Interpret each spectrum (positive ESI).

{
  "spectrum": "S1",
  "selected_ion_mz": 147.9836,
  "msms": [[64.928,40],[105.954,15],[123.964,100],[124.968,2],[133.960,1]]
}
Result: Reads as inorganic or metal-containing ion. Confidence 0.80. Retention 2.3 min.

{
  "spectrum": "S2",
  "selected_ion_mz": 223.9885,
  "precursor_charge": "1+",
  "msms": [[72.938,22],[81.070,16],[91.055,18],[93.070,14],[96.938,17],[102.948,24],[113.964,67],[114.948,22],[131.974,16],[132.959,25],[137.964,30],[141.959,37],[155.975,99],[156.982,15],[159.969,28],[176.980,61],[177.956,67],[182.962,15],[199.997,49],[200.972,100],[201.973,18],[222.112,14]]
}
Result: Reads as inorganic or metal-containing ion. Confidence 0.80. Retention 2.3 min.

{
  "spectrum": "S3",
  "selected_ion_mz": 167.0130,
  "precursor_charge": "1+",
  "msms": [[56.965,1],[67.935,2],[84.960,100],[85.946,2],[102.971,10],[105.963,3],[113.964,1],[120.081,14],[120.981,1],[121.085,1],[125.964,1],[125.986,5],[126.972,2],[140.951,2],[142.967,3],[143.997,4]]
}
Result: Likely calcium adduct ion: CaC5H7N2O2+. Confidence 0.86. Retention 2.2 min.

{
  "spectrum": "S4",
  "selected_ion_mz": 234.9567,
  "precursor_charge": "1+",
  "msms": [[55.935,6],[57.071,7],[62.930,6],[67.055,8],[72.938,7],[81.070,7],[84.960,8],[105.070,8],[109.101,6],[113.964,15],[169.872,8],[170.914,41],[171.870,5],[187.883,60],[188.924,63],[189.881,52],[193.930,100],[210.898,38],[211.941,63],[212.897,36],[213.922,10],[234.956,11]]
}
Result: Reads as inorganic or metal-containing ion. Confidence 0.80. Retention 2.3 min.

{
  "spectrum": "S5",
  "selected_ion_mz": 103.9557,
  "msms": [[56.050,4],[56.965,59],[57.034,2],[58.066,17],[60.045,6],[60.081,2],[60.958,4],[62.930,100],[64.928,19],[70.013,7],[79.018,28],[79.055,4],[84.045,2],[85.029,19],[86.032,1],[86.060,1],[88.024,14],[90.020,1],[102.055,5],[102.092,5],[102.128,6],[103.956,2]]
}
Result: Formula: undetermined. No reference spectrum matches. Retention 2.3 min.

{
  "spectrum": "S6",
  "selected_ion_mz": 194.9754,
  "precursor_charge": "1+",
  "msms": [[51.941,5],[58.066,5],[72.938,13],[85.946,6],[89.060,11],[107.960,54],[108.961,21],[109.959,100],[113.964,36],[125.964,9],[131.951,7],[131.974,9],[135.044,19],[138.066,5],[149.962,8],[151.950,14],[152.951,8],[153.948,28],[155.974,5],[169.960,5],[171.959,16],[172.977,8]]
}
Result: Reads as inorganic or metal-containing ion. Confidence 0.80. Retention 2.3 min.

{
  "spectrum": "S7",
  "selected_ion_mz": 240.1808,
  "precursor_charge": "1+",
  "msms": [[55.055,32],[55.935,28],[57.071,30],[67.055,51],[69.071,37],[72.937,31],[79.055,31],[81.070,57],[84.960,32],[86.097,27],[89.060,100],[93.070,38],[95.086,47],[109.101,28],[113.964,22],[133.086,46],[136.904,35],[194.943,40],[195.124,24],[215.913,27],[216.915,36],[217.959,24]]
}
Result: Best ion formula, uncertain: C10H26NO5+. The call may need more than this one scan. Confidence 0.72. Retention 2.3 min.
Peaks: 55.055 C4H7+ (C6H19NO5 lost) | 57.071 C4H9+ (C6H17NO5 lost) | 67.055 C5H7+ (C5H19NO5 lost) | 69.071 C5H9+ (C5H17NO5 lost) | 79.055 C6H7+ (C4H19NO5 lost) | 81.070 C6H9+ (C4H17NO5 lost) | 89.060 C4H9O2+ (C6H17NO3 lost) | 93.070 C7H9+ (C3H17NO5 lost) | 95.086 C7H11+ (C3H15NO5 lost) | 109.101 C8H13+ (C2H13NO5 lost) | 195.124 C8H19O5+ (C2H7N lost)

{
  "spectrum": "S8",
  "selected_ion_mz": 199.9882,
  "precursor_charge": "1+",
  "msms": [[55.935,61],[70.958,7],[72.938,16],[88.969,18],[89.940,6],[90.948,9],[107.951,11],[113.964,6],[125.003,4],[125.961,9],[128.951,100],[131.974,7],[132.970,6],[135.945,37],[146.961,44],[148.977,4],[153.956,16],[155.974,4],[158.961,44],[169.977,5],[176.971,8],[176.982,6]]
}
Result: Reads as inorganic or metal-containing ion. Confidence 0.80. Retention 2.3 min.

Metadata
MS platform: Q Exactive Plus
Study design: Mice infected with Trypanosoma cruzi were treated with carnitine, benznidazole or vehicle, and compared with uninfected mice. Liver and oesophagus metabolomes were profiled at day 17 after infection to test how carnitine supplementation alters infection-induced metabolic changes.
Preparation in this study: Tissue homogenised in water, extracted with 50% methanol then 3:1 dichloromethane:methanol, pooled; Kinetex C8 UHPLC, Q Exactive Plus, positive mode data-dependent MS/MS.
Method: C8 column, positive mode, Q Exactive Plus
Run type: pooled QC
Project: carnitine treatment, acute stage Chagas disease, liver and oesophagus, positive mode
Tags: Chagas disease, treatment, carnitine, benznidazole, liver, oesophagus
